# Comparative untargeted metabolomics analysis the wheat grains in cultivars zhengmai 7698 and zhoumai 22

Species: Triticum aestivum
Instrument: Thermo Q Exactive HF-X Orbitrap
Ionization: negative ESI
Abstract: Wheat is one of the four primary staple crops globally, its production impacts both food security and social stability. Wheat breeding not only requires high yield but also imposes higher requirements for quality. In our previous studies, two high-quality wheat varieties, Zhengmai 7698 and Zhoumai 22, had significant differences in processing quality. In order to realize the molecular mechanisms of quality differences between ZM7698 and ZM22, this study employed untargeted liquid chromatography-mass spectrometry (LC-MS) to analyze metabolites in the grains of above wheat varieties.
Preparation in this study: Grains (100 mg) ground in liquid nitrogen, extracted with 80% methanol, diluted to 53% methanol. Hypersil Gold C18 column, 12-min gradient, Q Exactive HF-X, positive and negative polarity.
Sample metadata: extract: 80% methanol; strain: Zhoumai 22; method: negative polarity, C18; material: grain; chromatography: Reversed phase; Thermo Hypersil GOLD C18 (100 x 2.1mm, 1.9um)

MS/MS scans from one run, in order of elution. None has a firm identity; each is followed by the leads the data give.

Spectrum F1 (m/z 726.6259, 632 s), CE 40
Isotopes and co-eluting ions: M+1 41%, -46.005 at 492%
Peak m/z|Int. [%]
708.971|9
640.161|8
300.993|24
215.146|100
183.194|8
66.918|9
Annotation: Ion formula probably C43H84NO7-. Another ion of the same compound would help confirm this. Much of the strong signal is not assigned to this ion.

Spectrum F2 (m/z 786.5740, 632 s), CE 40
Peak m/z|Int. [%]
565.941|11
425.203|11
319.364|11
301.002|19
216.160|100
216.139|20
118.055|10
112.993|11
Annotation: Ion formula probably C43H80NO11-. Confidence 0.63. The spectrum may be mixed.
Fragment ions: 425.203 C21H31NO8-• | 216.160 C11H22NO3- | 216.139 C14H18NO-

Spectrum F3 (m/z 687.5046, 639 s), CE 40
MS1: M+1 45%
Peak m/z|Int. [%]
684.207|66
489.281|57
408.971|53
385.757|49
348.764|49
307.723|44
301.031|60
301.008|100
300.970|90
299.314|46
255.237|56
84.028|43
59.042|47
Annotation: Ion formula probably C38H71O10-. A better scan would help confirm this. Much of the strong signal is not assigned to this ion.

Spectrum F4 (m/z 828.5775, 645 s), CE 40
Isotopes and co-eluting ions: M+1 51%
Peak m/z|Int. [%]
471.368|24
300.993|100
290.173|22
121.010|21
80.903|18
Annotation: Ion formula probably C45H83NO10P-. A better scan would help confirm this.

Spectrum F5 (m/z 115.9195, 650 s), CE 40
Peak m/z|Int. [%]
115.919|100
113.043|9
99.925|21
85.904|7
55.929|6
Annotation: Reads as inorganic or metal-containing ion. Confidence 0.65.

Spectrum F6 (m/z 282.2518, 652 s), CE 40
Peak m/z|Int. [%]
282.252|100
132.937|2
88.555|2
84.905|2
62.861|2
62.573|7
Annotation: Ion formula probably C18H33O2-. The selected precursor is its M+1 isotope peak.

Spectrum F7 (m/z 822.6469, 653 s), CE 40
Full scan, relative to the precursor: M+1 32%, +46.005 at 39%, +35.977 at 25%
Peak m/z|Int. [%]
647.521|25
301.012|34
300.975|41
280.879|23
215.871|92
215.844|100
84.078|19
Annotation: Ion formula probably C48H88NO9-. Another ion of the same compound would help confirm this. Much of the strong signal is not assigned to this ion.

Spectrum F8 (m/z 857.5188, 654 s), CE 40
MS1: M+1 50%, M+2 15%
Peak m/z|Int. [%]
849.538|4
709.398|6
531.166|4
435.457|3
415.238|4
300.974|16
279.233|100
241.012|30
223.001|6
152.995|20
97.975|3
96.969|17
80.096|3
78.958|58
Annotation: Ion formula C45H78O13P-; adduct and structure open. Likely class: Glycerophospholipids. Confidence 0.99.
Fragment ions: 300.974 C10H6O9P- | 152.995 C3H6O5P- | 96.969 H2O4P- | 78.958 O3P-

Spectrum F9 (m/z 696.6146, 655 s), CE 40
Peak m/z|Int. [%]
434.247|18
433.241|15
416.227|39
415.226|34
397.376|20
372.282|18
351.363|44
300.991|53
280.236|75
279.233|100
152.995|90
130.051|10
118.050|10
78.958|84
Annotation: Not annotated. The spectrum may be mixed.

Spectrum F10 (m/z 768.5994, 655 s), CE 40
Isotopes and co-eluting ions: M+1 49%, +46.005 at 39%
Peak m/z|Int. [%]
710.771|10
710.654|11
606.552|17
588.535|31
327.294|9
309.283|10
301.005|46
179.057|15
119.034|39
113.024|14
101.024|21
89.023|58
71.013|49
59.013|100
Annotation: Likely the lipid HexCer 38:2;O3 (C44H83NO9, [M-H]-). Confidence 0.88.
Fragment ions: 179.057 C9H9NO3-• | 119.034 C4H7O4- | 113.024 C5H5O3- | 101.024 C4H5O3- | 89.023 C3H5O3- | 71.013 C3H3O2- | 59.013 C2H3O2-

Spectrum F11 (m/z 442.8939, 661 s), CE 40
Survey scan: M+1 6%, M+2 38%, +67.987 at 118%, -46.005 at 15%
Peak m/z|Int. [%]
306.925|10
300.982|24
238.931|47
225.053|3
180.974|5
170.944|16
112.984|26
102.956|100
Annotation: Reads as inorganic or metal-containing ion. Confidence 0.80.

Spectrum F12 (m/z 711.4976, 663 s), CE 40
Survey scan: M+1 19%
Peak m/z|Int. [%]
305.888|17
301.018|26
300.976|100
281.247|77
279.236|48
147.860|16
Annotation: Ion formula probably C40H72O8P-. Much of the strong signal is not assigned to this ion.

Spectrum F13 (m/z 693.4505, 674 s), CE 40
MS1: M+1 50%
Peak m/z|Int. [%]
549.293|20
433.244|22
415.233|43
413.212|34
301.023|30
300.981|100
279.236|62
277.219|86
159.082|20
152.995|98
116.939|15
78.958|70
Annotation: Ion formula C39H66O8P-; adduct and structure open.

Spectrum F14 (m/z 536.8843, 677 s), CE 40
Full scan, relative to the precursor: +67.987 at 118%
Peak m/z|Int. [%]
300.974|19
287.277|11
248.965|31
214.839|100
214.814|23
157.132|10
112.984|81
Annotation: Reads as inorganic or metal-containing ion. Confidence 0.65.

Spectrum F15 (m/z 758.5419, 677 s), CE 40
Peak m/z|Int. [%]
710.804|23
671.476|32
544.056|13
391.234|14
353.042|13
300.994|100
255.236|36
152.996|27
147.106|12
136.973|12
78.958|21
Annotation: Ion formula probably C41H76NO11-. A better scan would help confirm this. Much of the strong signal is not assigned to this ion. The spectrum may be mixed.

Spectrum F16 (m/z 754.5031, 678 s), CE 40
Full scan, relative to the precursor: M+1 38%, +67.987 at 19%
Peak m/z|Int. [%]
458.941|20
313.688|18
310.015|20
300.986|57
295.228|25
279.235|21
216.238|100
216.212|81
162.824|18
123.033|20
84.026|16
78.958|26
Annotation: Ion formula probably C41H73NO9P-. Much of the strong signal is not assigned to this ion.

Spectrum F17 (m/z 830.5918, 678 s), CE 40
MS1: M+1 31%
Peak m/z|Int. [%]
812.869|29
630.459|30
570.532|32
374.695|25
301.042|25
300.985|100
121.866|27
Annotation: Ion formula probably C45H85NO10P-.

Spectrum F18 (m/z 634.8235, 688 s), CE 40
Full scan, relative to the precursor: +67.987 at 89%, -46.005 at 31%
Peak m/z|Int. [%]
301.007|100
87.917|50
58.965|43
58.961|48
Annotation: Reads as inorganic or metal-containing ion. Confidence 0.65.

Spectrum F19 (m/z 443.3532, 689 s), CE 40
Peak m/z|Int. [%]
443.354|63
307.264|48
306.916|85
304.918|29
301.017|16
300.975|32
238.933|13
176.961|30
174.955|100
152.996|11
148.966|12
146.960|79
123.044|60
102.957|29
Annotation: Unassigned. The spectrum may be mixed.

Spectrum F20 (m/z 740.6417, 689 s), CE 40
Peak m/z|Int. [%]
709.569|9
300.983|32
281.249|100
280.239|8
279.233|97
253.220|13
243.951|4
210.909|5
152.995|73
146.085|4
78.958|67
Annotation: Ion formula probably C44H86NO7-. The spectrum may be mixed.

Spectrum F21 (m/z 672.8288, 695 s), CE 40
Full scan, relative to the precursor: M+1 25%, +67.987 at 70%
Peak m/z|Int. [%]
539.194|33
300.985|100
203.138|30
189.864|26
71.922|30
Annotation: Reads as inorganic or metal-containing ion. Confidence 0.65.

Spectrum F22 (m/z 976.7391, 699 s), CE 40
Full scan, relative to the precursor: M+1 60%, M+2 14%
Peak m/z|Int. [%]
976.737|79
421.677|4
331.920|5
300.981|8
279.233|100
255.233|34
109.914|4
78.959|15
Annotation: Ion formula probably C57H103NO9P-.

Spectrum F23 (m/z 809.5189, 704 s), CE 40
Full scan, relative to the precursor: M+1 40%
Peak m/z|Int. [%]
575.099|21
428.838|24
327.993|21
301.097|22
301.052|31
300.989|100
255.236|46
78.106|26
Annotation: Ion formula probably C41H78O13P-.

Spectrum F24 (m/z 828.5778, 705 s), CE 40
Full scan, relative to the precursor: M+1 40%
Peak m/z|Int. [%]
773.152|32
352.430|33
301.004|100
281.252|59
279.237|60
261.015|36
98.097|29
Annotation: Ion formula probably C45H83NO10P-. Much of the strong signal is not assigned to this ion.

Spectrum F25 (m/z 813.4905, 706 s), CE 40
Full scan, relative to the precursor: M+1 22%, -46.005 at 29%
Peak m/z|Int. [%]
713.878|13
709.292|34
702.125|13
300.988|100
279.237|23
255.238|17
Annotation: Ion formula probably C41H75NaO12P-. Another ion of the same compound would help confirm this.

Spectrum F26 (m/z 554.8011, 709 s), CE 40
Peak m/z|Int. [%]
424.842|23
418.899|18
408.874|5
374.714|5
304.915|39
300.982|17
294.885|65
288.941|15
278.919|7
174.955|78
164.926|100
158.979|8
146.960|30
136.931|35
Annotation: Reads as inorganic or metal-containing ion. Confidence 0.80. The spectrum may be mixed.

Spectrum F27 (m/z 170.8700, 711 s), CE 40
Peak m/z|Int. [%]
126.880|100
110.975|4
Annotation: Reads as inorganic or metal-containing ion. Confidence 0.80.

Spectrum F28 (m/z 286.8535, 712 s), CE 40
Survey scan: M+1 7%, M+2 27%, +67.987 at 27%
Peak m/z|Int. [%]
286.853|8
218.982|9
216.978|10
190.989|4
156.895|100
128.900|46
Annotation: Reads as inorganic or metal-containing ion. Confidence 0.80.

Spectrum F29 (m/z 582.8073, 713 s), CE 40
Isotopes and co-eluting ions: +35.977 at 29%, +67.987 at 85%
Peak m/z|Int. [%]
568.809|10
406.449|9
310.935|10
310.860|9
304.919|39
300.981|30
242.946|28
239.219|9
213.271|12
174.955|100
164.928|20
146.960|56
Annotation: Reads as inorganic or metal-containing ion. Confidence 0.65.
